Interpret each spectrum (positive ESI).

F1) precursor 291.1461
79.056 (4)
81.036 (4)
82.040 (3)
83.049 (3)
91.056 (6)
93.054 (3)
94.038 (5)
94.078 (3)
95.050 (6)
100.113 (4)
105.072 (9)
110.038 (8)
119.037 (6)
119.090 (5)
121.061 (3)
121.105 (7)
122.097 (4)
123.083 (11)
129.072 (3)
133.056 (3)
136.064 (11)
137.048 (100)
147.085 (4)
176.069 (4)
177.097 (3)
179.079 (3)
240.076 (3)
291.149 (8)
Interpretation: Ion C14H19N4O3+, likely [M+H]+ of C14H18N4O3; structure open. A better scan would help confirm this. It comes off at 2.4 min.
Fragment ions: 91.056 = C7H7+ | 95.050 = C6H7O+ (C8H12N4O2 lost) | 100.113 = C6H14N+ (C8H5N3O3 lost) | 122.097 = C8H12N+ (C6H7N3O3 lost) | 291.149 = C14H19N4O3+ (precursor)

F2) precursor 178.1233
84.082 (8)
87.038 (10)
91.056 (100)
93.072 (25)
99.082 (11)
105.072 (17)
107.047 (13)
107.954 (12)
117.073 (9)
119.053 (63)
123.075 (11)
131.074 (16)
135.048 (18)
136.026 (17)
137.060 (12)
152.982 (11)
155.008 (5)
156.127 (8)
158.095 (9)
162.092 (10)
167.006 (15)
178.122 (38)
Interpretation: Ion C11H16NO+, likely [M+H]+ of C11H15NO; structure open. Much of the strong signal is not assigned to this ion. It comes off at 2.4 min.

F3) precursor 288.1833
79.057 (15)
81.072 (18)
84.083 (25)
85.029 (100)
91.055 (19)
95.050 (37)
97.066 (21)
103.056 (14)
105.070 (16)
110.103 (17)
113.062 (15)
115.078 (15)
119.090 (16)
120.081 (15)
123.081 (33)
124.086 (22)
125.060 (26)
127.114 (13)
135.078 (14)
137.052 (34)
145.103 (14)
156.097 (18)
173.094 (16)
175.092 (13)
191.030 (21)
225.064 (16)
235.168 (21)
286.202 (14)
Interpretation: Tentative composition C14H26NO5+. The call may need more than this one scan. Much of the strong signal is not assigned to this ion. It comes off at 2.4 min.

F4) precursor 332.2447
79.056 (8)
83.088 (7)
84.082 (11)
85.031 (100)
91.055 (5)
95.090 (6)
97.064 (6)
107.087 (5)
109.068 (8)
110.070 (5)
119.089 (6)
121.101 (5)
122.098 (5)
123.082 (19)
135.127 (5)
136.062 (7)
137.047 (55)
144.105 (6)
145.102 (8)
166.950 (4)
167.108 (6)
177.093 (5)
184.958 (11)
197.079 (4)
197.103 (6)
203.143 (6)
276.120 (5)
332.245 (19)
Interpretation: Tentative composition C17H34NO5+. It comes off at 2.4 min.

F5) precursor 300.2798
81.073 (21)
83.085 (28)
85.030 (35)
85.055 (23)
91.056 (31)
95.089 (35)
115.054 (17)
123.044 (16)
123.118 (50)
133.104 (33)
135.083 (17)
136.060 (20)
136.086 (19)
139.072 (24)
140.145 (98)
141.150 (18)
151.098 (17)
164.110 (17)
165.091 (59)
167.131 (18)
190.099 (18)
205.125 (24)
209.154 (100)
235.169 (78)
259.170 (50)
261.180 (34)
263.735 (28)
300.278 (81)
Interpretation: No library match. Formula: undetermined. By mass alone: 85.030 C4H5O2+, 83.085 C6H11+. It comes off at 2.5 min.

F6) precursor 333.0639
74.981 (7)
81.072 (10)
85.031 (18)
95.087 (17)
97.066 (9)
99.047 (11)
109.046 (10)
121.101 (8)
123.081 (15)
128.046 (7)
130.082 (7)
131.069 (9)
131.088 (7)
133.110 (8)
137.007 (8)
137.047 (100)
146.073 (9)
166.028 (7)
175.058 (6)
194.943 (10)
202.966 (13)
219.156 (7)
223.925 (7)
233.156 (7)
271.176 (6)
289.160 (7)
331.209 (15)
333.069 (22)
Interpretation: [M+Na]+ of C12H14N4O4S, probably Sulfadimethoxine, COc1cc(NS(=O)(=O)c2ccc(N)cc2)nc(OC)n1. Class: Benzene and substituted derivatives. Another ion of the same compound would help confirm this. It comes off at 2.5 min.
Fragment ions: 97.066 = C6H9O+ | 121.101 = C9H13+ | 123.081 = C8H11O+ | 137.047 = C5H5N4O+ (C7H9NaO3S lost)

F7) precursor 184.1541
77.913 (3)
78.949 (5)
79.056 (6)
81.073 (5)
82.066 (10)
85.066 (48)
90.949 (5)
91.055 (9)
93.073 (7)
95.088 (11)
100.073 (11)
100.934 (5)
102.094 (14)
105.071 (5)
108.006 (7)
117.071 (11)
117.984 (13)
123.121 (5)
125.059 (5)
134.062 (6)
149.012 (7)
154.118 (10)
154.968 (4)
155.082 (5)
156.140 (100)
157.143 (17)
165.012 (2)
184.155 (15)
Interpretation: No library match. Formula: undetermined. It comes off at 2.5 min.

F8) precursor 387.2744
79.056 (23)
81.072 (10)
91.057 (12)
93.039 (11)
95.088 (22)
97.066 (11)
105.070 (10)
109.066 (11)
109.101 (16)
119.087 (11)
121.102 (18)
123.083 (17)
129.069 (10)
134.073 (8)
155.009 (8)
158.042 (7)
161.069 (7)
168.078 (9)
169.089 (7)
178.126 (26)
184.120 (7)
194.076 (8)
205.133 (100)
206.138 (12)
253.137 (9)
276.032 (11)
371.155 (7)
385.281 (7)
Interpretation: Ion formula C20H36N4NaO2+; adduct and structure open. A better scan would help confirm this. It comes off at 2.5 min.
Fragment ions: 79.056 = C6H7+ | 97.066 = C6H9O+ | 105.070 = C8H9+ | 109.066 = C7H9O+ | 109.101 = C8H13+ | 119.087 = C9H11+ | 121.102 = C9H13+ | 129.069 = C10H9+ | 161.069 = C7H10N2NaO+

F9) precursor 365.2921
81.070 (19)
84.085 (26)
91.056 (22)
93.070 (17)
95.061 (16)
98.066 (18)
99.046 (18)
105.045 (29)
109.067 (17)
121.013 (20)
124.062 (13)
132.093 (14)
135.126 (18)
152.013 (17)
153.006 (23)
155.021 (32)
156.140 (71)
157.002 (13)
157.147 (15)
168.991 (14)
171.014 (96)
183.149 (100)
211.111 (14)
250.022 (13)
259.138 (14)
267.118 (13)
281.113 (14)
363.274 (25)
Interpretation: Tentative composition C20H37N4O2+. A better scan would help confirm this. Much of the strong signal is not assigned to this ion. It comes off at 2.5 min.

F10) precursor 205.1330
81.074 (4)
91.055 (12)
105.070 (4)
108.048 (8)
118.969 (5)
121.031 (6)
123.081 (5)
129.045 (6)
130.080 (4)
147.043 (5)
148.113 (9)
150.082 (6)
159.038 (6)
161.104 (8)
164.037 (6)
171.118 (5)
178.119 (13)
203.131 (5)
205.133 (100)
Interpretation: Tentative composition C12H17N2O+. A better scan would help confirm this. It comes off at 2.5 min.

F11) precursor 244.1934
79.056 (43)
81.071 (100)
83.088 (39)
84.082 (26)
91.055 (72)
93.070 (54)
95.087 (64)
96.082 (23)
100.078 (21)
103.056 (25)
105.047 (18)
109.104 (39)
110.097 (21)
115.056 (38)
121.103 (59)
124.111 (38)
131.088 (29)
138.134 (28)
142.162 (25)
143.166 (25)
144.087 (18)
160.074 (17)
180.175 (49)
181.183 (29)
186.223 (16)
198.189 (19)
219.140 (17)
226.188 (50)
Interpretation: Tentative composition C13H26NO3+. It comes off at 2.6 min.

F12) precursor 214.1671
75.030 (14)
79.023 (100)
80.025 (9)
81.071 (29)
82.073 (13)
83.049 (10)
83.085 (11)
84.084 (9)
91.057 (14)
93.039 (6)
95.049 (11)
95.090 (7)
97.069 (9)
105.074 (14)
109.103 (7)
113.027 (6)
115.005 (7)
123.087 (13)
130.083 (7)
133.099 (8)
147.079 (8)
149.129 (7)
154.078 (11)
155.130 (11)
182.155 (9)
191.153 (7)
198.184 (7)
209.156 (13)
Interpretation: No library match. Formula: undetermined. It comes off at 2.6 min.

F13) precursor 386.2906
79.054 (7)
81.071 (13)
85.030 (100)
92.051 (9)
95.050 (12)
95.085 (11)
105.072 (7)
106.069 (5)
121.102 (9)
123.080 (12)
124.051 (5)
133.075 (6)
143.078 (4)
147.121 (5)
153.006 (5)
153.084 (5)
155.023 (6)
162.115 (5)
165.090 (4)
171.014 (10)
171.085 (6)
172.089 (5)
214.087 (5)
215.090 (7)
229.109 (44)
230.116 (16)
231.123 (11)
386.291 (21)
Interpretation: Tentative composition C21H40NO5+. Class: Fatty Acyls. It comes off at 2.6 min.
Fragment ions: 79.054 = C6H7+ | 81.071 = C6H9+ | 85.030 = C4H5O2+ | 92.051 = C6H6N+ | 95.050 = C6H7O+ | 95.085 = C7H11+ | 121.102 = C9H13+ | 123.080 = C8H11O+ | 165.090 = C10H13O2+ | 215.090 = C10H15O5+ (C11H25N lost) | 229.109 = C11H17O5+ (C10H23N lost) | 231.123 = C11H19O5+ (C10H21N lost) | 386.291 = C21H40NO5+ (precursor)

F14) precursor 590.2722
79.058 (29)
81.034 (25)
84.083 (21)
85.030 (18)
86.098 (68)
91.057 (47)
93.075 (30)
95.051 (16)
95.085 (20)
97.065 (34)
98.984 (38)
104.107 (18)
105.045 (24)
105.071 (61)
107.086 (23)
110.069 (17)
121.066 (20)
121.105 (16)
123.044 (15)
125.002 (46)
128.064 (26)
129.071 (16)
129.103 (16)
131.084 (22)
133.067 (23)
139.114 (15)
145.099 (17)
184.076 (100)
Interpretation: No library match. Formula: undetermined. By mass alone: 129.071 C10H9+, 104.107 C5H14NO+. Commonly read as 104.107 (choline), though other structures fit. It comes off at 2.6 min.

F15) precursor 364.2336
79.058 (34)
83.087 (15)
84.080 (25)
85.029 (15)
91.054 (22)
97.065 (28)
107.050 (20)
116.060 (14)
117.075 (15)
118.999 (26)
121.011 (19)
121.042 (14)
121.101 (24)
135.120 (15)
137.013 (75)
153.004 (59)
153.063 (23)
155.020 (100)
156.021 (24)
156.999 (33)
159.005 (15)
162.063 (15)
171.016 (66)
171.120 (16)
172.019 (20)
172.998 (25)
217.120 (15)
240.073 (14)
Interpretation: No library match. Formula: undetermined. By mass alone: 85.029 C4H5O2+, 84.080 C5H10N+. Commonly read as 84.080 (lysine or pipecolate immonium), though other structures fit. It comes off at 2.6 min.

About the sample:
Species: Mus musculus
Acquired on: maXis
Sample: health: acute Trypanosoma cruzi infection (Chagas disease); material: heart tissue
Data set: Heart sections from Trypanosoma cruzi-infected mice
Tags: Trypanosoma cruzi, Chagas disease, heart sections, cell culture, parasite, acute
